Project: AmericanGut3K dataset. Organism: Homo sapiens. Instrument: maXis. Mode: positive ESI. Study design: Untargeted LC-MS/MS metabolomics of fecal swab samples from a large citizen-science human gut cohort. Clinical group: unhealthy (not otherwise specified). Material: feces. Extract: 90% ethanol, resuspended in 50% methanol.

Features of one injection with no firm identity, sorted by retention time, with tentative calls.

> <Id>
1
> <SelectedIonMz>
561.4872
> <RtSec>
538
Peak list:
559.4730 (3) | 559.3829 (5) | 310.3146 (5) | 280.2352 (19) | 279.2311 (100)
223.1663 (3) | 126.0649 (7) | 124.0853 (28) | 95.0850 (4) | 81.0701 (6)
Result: Tentative composition C36H65O4+. Confidence 0.69.
Peaks:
- 81.0701 C6H9+
- 95.0850 C7H11+
- 279.2311 C18H31O2+

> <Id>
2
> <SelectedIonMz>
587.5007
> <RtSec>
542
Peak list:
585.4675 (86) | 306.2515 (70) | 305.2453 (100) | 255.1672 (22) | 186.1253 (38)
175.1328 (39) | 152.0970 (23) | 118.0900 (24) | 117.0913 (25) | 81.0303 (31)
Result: Tentative composition C36H68NaO4+. This ion alone may not settle the call. Confidence 0.67.
Peaks:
- 81.0303 C3H6NaO+
- 117.0913 C6H13O2+
- 175.1328 C9H19O3+

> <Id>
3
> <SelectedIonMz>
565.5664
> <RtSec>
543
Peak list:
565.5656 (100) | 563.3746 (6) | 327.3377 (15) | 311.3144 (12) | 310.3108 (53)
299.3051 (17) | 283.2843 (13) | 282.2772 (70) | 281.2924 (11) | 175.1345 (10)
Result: Tentatively N-[2-(hexadecanoylamino)ethyl]octadecanamide, CCCCCCCCCCCCCCCCCC(=O)NCCNC(=O)CCCCCCCCCCCCCCC or a related isomer (C36H72N2O2, [M+H]+). Confidence 0.70.
Ranked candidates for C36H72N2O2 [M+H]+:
- 70% N-[2-(hexadecanoylamino)ethyl]octadecanamide, CCCCCCCCCCCCCCCCCC(=O)NCCNC(=O)CCCCCCCCCCCCCCC
- 30% none of these
Peaks:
- 281.2924 C18H37N2+
- 282.2772 C18H36NO+
- 299.3051 C18H39N2O+
- 310.3108 C20H40NO+
- 565.5656 C36H73N2O2+ (precursor)

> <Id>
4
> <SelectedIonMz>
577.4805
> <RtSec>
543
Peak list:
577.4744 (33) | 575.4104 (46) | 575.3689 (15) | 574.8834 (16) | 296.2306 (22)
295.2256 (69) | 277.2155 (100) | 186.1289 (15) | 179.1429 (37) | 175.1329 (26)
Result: Tentative composition C36H65O5+. Confidence 0.87.
Peaks:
- 175.1329 C9H19O3+
- 179.1429 C12H19O+
- 277.2155 C18H29O2+
- 295.2256 C18H31O3+
- 577.4744 C36H65O5+ (precursor)

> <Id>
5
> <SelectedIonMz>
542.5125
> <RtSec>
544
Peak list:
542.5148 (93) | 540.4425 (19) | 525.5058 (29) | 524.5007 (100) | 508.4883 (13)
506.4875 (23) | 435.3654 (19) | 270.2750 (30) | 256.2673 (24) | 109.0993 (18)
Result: Tentative composition C33H68NO4+.

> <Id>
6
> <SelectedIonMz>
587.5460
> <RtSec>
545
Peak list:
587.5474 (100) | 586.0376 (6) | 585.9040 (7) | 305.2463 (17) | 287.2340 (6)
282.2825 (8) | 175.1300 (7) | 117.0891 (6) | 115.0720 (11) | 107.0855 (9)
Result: Tentative composition C36H72N2NaO2+. This ion alone may not settle the call.

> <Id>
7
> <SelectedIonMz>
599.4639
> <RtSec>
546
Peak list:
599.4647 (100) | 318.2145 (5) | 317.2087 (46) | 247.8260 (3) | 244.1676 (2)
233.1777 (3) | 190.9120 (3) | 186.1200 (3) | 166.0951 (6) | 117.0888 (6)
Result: Tentative composition C36H64NaO5+. This ion alone may not settle the call. Confidence 0.79.
Peaks:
- 117.0888 C6H13O2+
- 599.4647 C36H64NaO5+ (precursor)

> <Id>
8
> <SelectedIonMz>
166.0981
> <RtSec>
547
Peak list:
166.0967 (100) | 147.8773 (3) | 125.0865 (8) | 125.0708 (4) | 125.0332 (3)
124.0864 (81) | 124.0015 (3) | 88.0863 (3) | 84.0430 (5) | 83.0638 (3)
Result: C8H12N3O+; most likely C8H11N3O as [M+H]+. No structure assigned. Likely class: Organonitrogen compounds. This scan alone may not settle the call. Confidence 0.91.
Peaks:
- 84.0430 C4H6NO+ (loss of C4H6N2)
- 124.0864 C6H10N3+ (loss of C2H2O)
- 125.0708 C6H9N2O+ (loss of C2H3N)
- 166.0967 C8H12N3O+ (precursor)

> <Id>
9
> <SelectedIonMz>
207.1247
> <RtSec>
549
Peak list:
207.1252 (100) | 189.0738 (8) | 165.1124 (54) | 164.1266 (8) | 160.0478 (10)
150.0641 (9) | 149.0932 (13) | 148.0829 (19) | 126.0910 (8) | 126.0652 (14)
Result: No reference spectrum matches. Formula: undetermined. Precursor loses C2H2O to 165.1124.

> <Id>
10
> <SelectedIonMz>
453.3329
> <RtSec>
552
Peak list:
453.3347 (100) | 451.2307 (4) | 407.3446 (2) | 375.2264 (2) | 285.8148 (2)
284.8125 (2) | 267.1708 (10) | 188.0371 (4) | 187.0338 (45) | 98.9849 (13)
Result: Tentative composition C30H45O3+. This scan alone may not settle the call.

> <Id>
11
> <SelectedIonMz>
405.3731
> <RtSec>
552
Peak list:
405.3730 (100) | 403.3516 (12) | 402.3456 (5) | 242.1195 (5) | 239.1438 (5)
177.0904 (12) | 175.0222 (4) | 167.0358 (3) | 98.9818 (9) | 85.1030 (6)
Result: Tentative composition C27H49O2+. This scan alone may not settle the call.

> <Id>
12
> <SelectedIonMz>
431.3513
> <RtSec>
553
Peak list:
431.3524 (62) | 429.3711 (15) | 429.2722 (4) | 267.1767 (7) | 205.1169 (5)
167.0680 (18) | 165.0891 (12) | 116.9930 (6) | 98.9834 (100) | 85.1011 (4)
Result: Tentative composition C28H47O3+. This scan alone may not settle the call. Much of the strong signal is not assigned to this ion.

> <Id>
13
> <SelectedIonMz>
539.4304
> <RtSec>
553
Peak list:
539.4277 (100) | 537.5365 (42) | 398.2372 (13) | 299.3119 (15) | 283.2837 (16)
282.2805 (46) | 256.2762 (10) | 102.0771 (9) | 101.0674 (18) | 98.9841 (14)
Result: Tentative composition C30H60NaO6+. This ion alone may not settle the call. Much of the strong signal is not assigned to this ion.

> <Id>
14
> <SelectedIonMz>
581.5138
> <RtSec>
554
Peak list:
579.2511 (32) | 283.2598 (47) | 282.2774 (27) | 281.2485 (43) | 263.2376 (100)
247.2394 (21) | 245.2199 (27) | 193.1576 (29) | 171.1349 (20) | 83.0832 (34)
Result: Tentative composition C36H69O5+.

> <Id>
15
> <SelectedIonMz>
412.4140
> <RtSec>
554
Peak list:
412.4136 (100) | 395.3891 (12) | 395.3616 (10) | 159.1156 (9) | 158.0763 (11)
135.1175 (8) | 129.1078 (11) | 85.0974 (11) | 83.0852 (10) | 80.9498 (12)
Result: Tentative composition C26H54NO2+. This scan alone may not settle the call.

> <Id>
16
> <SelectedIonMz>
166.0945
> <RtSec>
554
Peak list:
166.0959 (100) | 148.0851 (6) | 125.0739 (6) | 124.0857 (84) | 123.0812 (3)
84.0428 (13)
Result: C8H12N3O+; most likely C8H11N3O as [M+H]+. No structure assigned. Confidence 0.89.
Ranked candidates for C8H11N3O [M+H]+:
- 8% CC(=O)Nc1ccc(C)c(N)n1 (in silico)
- 4% CC(=O)Nc1cc(C)cc(N)n1 (in silico)
- 3% CC(=O)Nc1nc(N)ccc1C (in silico)
- 85% none of these
Peaks:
- 84.0428 C4H6NO+ (loss of C4H6N2)
- 124.0857 C6H10N3+ (loss of C2H2O)
- 148.0851 C8H10N3+ (loss of H2O)
- 166.0959 C8H12N3O+ (precursor)

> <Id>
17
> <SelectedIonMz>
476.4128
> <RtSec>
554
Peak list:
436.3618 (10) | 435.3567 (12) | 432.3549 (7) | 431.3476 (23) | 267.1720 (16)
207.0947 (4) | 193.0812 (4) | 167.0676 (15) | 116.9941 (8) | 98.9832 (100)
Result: Tentative composition C30H54NO3+. This scan alone may not settle the call. Much of the strong signal is not assigned to this ion.

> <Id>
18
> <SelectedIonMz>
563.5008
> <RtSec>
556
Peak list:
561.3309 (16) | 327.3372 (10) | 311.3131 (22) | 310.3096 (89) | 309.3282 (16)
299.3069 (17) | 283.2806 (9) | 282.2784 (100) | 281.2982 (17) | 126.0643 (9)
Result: Tentative composition C36H67O4+. This ion alone may not settle the call. Much of the strong signal is not assigned to this ion.

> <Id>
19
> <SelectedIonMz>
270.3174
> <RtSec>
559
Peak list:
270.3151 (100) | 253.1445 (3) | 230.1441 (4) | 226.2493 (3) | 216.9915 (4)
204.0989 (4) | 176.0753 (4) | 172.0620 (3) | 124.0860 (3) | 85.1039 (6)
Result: Composition C18H40N+; not identified further. This scan alone may not settle the call.

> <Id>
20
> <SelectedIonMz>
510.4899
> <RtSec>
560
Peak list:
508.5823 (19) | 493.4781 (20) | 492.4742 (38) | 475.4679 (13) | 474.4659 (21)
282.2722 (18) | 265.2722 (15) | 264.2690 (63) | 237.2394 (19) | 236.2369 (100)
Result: Tentatively the lipid Cer 32:1;O2 (C32H63NO3, [M+H]+). Confidence 0.54.
Peaks:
- 236.2369 C16H30N+
- 264.2690 C18H34N+
- 474.4659 C32H60NO+ (loss of 2 H2O)
- 492.4742 C32H62NO2+ (loss of H2O)

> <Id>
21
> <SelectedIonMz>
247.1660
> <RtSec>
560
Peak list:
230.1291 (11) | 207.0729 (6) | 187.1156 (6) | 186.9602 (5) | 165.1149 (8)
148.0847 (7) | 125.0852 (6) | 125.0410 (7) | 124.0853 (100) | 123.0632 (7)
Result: Composition C12H19N6+; not identified further. This scan alone may not settle the call. Confidence 0.97.
Peaks:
- 124.0853 C6H10N3+ (loss of C6H9N3)
- 148.0847 C8H10N3+ (loss of C4H9N3)

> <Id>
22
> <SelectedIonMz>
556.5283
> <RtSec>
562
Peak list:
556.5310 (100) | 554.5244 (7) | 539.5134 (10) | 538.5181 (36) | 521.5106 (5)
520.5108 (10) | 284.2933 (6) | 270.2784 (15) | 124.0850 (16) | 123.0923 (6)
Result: C34H70NO4+; most likely C34H69NO4 as [M+H]+. No structure assigned. Confidence 0.88.
Peaks:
- 270.2784 C17H36NO+
- 284.2933 C18H38NO+
- 538.5181 C34H68NO3+ (loss of H2O)
- 556.5310 C34H70NO4+ (precursor)

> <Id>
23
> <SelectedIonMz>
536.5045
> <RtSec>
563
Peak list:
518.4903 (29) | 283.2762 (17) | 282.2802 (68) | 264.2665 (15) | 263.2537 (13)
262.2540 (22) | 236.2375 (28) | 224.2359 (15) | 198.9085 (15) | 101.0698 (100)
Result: Composition C34H66NO3+; not identified further. This scan alone may not settle the call. Much of the strong signal is not assigned to this ion.

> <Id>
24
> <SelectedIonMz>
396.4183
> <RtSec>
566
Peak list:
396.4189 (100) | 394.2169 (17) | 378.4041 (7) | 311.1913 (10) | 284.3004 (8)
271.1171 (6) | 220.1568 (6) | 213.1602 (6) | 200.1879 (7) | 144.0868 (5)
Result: Composition C26H54NO+; not identified further. This scan alone may not settle the call.

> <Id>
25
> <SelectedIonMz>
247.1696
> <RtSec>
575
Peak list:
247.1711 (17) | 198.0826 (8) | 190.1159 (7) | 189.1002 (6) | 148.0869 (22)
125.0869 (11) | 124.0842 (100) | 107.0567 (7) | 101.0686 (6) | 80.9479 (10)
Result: Tentative composition C16H23O2+. This scan alone may not settle the call. Much of the strong signal is not assigned to this ion.

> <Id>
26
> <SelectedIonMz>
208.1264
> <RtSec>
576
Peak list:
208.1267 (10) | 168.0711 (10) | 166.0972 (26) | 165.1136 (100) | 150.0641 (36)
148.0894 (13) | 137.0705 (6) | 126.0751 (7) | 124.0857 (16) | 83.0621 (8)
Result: Tentative composition C10H15N4O+. What was isolated is the M+1 isotope of that ion.

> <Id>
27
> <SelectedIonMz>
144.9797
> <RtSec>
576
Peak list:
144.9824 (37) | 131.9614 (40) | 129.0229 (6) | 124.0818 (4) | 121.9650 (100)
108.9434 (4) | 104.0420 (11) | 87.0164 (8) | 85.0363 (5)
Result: Composition C2H7ClO3P+; not identified further. This scan alone may not settle the call. Much of the strong signal is not assigned to this ion.

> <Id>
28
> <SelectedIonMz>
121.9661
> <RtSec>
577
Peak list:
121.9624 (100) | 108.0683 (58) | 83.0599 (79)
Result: Likely inorganic or metal-containing ion. This scan alone may not settle the call. Confidence 0.73.

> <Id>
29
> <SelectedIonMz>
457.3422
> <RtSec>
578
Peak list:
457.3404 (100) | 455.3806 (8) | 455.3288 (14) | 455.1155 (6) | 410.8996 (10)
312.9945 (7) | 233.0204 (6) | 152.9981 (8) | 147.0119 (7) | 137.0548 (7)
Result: Tentative composition C28H45N2O3+. This scan alone may not settle the call.

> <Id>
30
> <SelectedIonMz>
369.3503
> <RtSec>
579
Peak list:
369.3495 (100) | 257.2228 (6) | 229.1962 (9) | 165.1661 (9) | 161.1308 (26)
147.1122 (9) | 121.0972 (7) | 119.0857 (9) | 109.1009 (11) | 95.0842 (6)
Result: Composition C27H45+; not identified further.

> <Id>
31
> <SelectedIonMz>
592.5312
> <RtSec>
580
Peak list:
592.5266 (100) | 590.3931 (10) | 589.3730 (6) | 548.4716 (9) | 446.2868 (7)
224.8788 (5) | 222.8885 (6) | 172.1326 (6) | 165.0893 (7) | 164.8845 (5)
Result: Tentative composition C37H70NO4+. This scan alone may not settle the call.

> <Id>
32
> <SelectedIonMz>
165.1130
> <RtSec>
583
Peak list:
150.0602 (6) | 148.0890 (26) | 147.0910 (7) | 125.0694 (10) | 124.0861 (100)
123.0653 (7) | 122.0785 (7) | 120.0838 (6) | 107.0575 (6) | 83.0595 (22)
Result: Composition C8H13N4+; not identified further. This scan alone may not settle the call. Confidence 0.95.
Peaks:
- 83.0595 C4H7N2+ (loss of C4H6N2)
- 123.0653 C5H7N4+ (loss of C3H6)
- 124.0861 C6H10N3+ (loss of C2H3N)

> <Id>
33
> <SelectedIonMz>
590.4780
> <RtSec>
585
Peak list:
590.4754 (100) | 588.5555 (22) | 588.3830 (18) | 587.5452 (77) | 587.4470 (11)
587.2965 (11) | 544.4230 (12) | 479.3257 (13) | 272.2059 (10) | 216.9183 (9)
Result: Tentative composition C36H64NO5+. This scan alone may not settle the call. Much of the strong signal is not assigned to this ion.

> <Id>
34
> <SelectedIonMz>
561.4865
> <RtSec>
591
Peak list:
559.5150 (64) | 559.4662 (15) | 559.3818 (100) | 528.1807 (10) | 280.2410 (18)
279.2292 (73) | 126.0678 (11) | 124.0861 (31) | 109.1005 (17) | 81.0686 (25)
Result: Tentative composition C36H65O4+. This scan alone may not settle the call.
